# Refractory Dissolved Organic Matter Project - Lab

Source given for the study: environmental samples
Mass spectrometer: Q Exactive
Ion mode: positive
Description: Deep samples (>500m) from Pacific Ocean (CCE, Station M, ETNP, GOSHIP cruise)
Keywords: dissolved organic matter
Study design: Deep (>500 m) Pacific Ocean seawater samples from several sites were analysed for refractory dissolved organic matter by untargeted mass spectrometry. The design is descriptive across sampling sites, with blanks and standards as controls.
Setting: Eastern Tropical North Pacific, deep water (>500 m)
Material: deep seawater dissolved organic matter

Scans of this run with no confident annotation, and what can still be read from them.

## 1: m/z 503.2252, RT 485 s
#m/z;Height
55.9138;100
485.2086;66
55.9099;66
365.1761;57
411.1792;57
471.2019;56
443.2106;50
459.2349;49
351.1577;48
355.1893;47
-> Ion formula probably C27H35O9+. This scan alone may not settle the call.
Assigned peaks: 459.2349 C26H35O7+ (loss of CO2); 411.1792 C24H27O6+ (loss of C3H8O3); 355.1893 C22H27O4+; 351.1577 C22H23O4+

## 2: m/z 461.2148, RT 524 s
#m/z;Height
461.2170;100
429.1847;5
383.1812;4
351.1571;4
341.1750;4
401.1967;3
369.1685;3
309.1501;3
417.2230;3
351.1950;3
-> C25H33O8+; most likely C25H32O8 as [M+H]+. No structure assigned. This scan alone may not settle the call.
Assigned peaks: 461.2170 precursor; 369.1685 C22H25O5+ (loss of C3H8O3); 351.1950 C23H27O3+; 351.1571 C22H23O4+

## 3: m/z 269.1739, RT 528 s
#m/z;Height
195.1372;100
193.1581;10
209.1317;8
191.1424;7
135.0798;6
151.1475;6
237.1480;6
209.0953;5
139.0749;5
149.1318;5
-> C15H25O4+; most likely C15H24O4 as [M+H]+. No structure assigned.
Assigned peaks: 237.1480 C14H21O3+ (loss of CH4O); 195.1372 C12H19O2+ (loss of C3H6O2); 193.1581 C13H21O+ (loss of C2H4O3); 191.1424 C13H19O+ (loss of C2H6O3); 151.1475 C11H19+; 149.1318 C11H17+; 139.0749 C8H11O2+; 135.0798 C9H11O+

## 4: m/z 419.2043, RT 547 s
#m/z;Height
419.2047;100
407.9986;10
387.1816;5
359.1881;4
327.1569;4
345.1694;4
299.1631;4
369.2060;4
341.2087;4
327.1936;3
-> Formula: undetermined. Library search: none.

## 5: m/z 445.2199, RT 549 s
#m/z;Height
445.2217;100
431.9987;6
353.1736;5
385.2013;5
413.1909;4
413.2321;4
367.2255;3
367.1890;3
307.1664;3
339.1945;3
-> Ion formula probably C25H33O7+. This scan alone may not settle the call.
Assigned peaks: 445.2217 precursor; 367.2255 C24H31O3+ (loss of CH2O4); 367.1890 C23H27O4+ (loss of C2H6O3); 353.1736 C22H25O4+ (loss of C3H8O3); 339.1945 C22H27O3+

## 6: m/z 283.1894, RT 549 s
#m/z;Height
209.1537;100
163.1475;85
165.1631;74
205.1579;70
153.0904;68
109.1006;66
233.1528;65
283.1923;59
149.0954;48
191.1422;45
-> Ion formula probably C16H27O4+.
Assigned peaks: 283.1923 precursor; 233.1528 C15H21O2+ (loss of CH6O2); 205.1579 C14H21O+ (loss of C2H6O3); 191.1422 C13H19O+ (loss of C3H8O3); 165.1631 C12H21+; 163.1475 C12H19+; 153.0904 C9H13O2+; 149.0954 C10H13O+; 109.1006 C8H13+

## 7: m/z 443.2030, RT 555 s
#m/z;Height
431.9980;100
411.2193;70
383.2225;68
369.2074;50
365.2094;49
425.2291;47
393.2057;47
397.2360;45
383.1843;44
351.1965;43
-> Formula: undetermined. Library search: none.

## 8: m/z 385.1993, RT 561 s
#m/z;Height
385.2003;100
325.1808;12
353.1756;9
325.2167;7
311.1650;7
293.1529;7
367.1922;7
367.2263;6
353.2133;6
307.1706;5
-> Ion formula probably C23H29O5+. Possibly formed in the source.

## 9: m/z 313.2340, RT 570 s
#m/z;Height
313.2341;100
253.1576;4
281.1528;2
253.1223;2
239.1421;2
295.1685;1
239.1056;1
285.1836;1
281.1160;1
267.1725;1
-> Ion formula probably C16H34NaO4+. Another ion of the same compound would help confirm this.

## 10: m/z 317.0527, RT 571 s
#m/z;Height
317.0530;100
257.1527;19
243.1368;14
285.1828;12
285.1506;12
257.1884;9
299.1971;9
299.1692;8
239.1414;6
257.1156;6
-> Formula: undetermined. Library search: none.

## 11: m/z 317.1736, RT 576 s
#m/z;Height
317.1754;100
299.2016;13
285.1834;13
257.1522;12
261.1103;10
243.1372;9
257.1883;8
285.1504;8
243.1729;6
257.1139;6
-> Mass differences fit C4H8 to 261.1103, C2H4O2 to 257.1522, C2H2O3 to 243.1729. Formula: undetermined. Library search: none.

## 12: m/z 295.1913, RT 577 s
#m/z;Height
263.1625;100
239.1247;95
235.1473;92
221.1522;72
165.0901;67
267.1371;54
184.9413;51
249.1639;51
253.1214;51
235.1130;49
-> Ion formula probably C17H27O4+. This scan alone may not settle the call.

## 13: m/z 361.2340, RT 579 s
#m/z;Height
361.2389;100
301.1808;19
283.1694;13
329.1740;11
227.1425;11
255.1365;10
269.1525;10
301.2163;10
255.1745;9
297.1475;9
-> Formula: undetermined. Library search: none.

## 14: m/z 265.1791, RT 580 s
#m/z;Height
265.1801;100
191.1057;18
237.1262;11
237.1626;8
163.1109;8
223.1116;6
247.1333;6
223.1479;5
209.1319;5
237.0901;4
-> Ion formula probably C16H25O3+.

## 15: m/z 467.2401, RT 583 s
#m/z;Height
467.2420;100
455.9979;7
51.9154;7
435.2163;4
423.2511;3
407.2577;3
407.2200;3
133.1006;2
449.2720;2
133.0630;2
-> Fragments with one fitting formula: 133.1006 C10H13+. Formula: undetermined. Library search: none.

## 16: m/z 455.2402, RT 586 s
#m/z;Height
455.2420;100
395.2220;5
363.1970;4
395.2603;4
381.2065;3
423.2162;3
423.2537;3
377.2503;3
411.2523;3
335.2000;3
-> Ion formula probably C27H35O6+. This scan alone may not settle the call.

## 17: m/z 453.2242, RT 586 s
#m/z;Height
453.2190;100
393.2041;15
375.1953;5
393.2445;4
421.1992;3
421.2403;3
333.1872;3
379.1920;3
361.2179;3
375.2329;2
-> Formula: undetermined. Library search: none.

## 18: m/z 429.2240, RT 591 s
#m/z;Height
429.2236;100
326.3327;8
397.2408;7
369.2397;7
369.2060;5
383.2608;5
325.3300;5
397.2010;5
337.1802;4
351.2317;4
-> Ion formula probably C23H34NaO6+.

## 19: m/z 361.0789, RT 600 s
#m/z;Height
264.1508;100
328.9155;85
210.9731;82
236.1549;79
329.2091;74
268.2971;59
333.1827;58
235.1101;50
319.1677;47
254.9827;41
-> Formula: undetermined. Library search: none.

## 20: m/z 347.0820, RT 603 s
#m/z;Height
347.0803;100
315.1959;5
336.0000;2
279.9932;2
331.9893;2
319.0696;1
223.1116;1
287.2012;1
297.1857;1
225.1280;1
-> Formula: undetermined. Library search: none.

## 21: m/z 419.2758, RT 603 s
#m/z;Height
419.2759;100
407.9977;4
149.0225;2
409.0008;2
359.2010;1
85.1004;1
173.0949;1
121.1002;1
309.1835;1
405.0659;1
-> Fragments with one fitting formula: 121.1002 C9H13+, 85.1004 C6H13+. Formula: undetermined. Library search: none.

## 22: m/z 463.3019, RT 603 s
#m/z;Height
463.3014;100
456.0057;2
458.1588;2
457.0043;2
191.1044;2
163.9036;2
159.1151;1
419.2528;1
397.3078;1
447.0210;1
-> The ion is C25H44NaO6+. Another ion of the same compound would help confirm this.

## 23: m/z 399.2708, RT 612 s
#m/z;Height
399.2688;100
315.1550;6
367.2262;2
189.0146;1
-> Ion formula probably C20H40NaO6+. Another ion of the same compound would help confirm this.

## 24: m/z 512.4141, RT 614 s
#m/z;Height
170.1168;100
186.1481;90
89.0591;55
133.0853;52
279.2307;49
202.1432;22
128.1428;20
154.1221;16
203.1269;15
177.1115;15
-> Ion formula probably C26H58NO8+.
Assigned peaks: 279.2307 C18H31O2+; 203.1269 C10H19O4+; 202.1432 C10H20NO3+; 186.1481 C10H20NO2+; 177.1115 C8H17O4+; 170.1168 C9H16NO2+; 154.1221 C9H16NO+; 133.0853 C6H13O3+; 89.0591 C4H9O2+

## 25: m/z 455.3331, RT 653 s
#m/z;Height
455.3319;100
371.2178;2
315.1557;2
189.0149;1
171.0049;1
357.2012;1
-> Ion formula probably C24H48NaO6+.

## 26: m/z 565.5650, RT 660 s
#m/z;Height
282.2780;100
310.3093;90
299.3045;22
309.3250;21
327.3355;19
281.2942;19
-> Likely N-[2-(hexadecanoylamino)ethyl]octadecanamide, CCCCCCCCCCCCCCCCCC(=O)NCCNC(=O)CCCCCCCCCCCCCCC or a close isomer (C36H72N2O2, [M+H]+). Likely class: Fatty Acyls.
Assigned peaks: 327.3355 C20H43N2O+; 310.3093 C20H40NO+; 309.3250 C20H41N2+; 299.3045 C18H39N2O+; 282.2780 C18H36NO+; 281.2942 C18H37N2+
Ranked candidates for C36H72N2O2 [M+H]+: N-[2-(hexadecanoylamino)ethyl]octadecanamide, CCCCCCCCCCCCCCCCCC(=O)NCCNC(=O)CCCCCCCCCCCCCCC, p=73%; something else, p=27%

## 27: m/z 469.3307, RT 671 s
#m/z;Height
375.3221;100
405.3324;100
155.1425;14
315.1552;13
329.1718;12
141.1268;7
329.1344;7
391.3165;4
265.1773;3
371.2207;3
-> Fragments with one fitting formula: 155.1425 C10H19O+, 141.1268 C9H17O+. Formula: undetermined. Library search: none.

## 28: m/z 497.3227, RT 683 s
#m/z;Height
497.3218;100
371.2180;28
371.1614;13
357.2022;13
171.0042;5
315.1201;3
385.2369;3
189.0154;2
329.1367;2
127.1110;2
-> Ion formula probably C29H46NaO5+.
Assigned peaks: 497.3218 precursor; 385.2369 C24H33O4+; 371.2180 C21H32NaO4+; 357.2022 C20H30NaO4+; 315.1201 C16H20NaO5+; 189.0154 C8H6NaO4+; 127.1110 C8H15O+

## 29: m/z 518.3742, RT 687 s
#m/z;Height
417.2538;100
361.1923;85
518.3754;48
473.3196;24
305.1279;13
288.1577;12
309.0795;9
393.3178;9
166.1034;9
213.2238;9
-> Tentative formulas, best first: C31H53NO3P+ 0.10. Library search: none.

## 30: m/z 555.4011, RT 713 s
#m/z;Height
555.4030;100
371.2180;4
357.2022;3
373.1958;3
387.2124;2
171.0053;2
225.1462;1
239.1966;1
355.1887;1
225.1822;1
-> Tentative formulas, best first: C33H56NaO5+ 0.29. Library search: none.

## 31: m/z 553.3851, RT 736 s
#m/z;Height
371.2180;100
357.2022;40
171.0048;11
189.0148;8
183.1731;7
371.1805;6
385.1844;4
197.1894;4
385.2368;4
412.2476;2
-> Tentative formulas, best first: C28H58O8P+ 0.56; C33H54NaO5+ 0.09. Top candidate: [M+H]+ of C28H57O8P. Under C28H58O8P+: fragment formulas: 371.2180 C16H36O7P+, 371.1805 C15H32O8P+, 357.2022 C15H34O7P+, 197.1894 C13H25O+, 189.0148 C3H10O7P+, 183.1731 C12H23O+, 171.0048 C3H8O6P+. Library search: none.

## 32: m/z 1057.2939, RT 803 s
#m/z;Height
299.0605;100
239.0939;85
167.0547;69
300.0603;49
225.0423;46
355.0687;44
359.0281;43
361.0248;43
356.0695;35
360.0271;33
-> Likely siloxane background ion.

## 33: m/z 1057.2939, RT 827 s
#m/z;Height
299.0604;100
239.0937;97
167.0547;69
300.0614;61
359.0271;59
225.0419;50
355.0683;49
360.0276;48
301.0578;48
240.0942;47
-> Likely siloxane background ion.

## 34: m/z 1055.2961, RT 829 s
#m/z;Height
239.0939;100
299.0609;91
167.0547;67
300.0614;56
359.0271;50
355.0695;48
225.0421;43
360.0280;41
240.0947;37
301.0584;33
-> Likely siloxane background ion.

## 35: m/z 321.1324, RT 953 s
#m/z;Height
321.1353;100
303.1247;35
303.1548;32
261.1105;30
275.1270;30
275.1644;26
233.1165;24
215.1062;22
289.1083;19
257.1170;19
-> Mass differences fit CH2O2 to 275.1270, C2H4O2 to 261.1105, CH2O2 + H2O to 257.1170. Formula: undetermined. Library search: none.
